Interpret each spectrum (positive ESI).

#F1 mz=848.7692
459.775 8
501.419 6 C29H57O6+
546.523 5 C36H68NO2+
549.334 28
551.462 76 C34H63O5+
573.620 7
574.634 11 C40H80N+
575.488 100
577.396 8
597.575 6
603.558 4 C36H75O6+
813.912 4
831.974 11
Annotation: Best ion formula, uncertain: C53H102NO6+. This scan alone may not settle the call. Elutes at 28.9 min.

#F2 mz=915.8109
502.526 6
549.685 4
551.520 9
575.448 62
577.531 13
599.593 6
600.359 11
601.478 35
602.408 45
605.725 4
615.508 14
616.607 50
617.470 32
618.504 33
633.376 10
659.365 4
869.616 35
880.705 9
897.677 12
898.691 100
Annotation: Best ion formula, uncertain: C57H107N2O6+. This ion alone may not settle the call. Some main peaks are unassigned, so the spectrum may be mixed. Elutes at 28.4 min.

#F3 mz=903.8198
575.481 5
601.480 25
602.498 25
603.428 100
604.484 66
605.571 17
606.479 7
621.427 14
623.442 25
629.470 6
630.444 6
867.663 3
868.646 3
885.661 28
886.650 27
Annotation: Best ion formula, uncertain: C57H108NO6+. The selected precursor is its M+1 isotope peak. Elutes at 29.2 min.

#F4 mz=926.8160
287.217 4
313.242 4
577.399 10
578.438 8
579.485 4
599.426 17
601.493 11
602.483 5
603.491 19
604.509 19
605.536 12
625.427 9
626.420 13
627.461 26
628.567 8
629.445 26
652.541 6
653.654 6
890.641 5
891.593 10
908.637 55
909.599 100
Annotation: Best ion formula, uncertain: C59H108NO6+. Some main peaks are unassigned, so the spectrum may be mixed. Elutes at 29.3 min.

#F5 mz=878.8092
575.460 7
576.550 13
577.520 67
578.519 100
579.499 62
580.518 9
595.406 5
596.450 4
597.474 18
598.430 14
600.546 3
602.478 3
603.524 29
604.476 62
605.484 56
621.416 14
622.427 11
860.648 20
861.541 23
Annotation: Best ion formula, uncertain: C55H108NO6+. Some main peaks are unassigned, so the spectrum may be mixed. Elutes at 28.8 min.

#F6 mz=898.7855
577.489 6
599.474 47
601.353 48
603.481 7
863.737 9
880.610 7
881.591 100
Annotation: Best ion formula, uncertain: C57H104NO6+. This scan alone may not settle the call. Some main peaks are unassigned, so the spectrum may be mixed. Elutes at 28.2 min.

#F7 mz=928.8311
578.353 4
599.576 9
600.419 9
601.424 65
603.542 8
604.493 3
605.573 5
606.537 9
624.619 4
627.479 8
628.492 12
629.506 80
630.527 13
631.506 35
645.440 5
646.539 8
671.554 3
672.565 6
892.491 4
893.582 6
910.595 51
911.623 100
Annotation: Best ion formula, uncertain: C59H110NO6+. Some main peaks are unassigned, so the spectrum may be mixed. Elutes at 28.6 min.

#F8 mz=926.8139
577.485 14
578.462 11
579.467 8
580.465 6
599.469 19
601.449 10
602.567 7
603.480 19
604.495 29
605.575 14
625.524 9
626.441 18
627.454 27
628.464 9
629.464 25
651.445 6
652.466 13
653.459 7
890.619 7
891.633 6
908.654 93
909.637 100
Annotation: Best ion formula, uncertain: C59H108NO6+. Some main peaks are unassigned, so the spectrum may be mixed. Elutes at 28.1 min.

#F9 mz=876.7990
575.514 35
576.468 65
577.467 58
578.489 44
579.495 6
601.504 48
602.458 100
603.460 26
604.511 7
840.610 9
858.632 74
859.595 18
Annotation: Best ion formula, uncertain: C55H106NO6+. This scan alone may not settle the call. Some main peaks are unassigned, so the spectrum may be mixed. Elutes at 29.2 min.

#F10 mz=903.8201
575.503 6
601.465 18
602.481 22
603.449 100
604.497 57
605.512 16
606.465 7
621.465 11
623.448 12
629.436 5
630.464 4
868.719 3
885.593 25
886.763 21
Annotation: Best ion formula, uncertain: C57H108NO6+. The selected precursor is its M+1 isotope peak. Elutes at 28.2 min.

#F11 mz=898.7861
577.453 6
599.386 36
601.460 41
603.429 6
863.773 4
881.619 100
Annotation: Best ion formula, uncertain: C57H104NO6+. Some main peaks are unassigned, so the spectrum may be mixed. Elutes at 29.3 min.

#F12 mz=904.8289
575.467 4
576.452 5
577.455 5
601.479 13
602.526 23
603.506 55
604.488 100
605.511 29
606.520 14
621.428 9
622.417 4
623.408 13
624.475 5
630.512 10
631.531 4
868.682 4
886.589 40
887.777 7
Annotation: Best ion formula, uncertain: C57H110NO6+. This scan alone may not settle the call. Some main peaks are unassigned, so the spectrum may be mixed. Elutes at 29.1 min.

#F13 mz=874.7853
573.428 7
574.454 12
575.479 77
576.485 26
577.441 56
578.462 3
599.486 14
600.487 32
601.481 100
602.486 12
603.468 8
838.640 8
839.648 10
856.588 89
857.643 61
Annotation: Best ion formula, uncertain: C55H104NO6+. This scan alone may not settle the call. Some main peaks are unassigned, so the spectrum may be mixed. Elutes at 29.2 min.

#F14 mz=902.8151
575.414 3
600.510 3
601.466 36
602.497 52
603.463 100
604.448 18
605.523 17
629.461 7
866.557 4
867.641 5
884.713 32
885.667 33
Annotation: Best ion formula, uncertain: C57H108NO6+. This scan alone may not settle the call. Some main peaks are unassigned, so the spectrum may be mixed. Elutes at 29.2 min.

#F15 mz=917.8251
551.519 14 C34H67N2O3+
576.595 14
577.527 65 C36H69N2O3+
601.552 40
602.562 37
603.501 10 C38H67O5+
604.706 19
615.555 7 C37H75O6+
616.467 11
617.530 48 C38H69N2O4+
618.463 85
619.497 12 C38H67O6+
620.524 25 C38H70NO5+
621.481 18 C36H65N2O6+
635.734 7
637.376 18
638.044 5
661.502 17
663.311 6
871.750 20
882.721 8
900.672 100
Annotation: Best ion formula, uncertain: C57H109N2O6+. This ion alone may not settle the call. Elutes at 28.9 min.

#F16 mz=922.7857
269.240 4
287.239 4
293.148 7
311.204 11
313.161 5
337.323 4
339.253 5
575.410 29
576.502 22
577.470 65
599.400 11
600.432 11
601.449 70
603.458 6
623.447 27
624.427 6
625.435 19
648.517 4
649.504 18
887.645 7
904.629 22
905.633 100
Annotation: Best ion formula, uncertain: C59H104NO6+. Some main peaks are unassigned, so the spectrum may be mixed. Elutes at 29.4 min.

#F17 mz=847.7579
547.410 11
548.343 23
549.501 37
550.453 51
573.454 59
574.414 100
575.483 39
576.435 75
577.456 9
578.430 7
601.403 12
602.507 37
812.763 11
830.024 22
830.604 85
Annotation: Best ion formula, uncertain: C53H100NO6+. The selected precursor is its M+1 isotope peak. Elutes at 28.3 min.

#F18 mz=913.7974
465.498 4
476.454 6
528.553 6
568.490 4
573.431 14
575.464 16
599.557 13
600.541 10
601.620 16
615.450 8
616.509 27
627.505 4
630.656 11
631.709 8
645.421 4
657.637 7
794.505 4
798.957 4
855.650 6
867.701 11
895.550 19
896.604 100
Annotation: Best ion formula, uncertain: C57H105N2O6+. This ion alone may not settle the call. Some main peaks are unassigned, so the spectrum may be mixed. Elutes at 29.7 min.

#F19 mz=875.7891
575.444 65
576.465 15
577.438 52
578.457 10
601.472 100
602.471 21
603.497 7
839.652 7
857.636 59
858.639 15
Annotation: Best ion formula, uncertain: C55H104NO6+. The selected precursor is its M+1 isotope peak. Elutes at 29.1 min.

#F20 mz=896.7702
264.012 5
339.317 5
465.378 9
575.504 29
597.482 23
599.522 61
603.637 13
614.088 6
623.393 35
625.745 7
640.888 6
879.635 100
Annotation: Best ion formula, uncertain: C57H102NO6+. Some main peaks are unassigned, so the spectrum may be mixed. Elutes at 29.7 min.

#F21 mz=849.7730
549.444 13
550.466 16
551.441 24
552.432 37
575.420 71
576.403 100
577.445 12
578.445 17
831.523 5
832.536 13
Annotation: Best ion formula, uncertain: C53H102NO6+. The selected precursor is its M+1 isotope peak. Elutes at 29.3 min.

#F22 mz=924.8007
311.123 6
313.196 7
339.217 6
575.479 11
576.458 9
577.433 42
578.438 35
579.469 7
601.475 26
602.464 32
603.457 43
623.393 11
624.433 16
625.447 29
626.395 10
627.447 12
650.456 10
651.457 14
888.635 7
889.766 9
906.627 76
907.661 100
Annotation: Best ion formula, uncertain: C59H106NO6+. Some main peaks are unassigned, so the spectrum may be mixed. Elutes at 28.7 min.

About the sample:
Organism or sample type: Mus musculus
MS platform: LTQ-FT Thermo Scientific
Material: hepatocyte lipid droplets
Method: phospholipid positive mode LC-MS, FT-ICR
Genotype: wild type
Treatment: fasted, normal chow diet
Dataset: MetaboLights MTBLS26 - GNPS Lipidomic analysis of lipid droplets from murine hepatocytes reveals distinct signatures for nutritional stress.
Tags: murine
Accession: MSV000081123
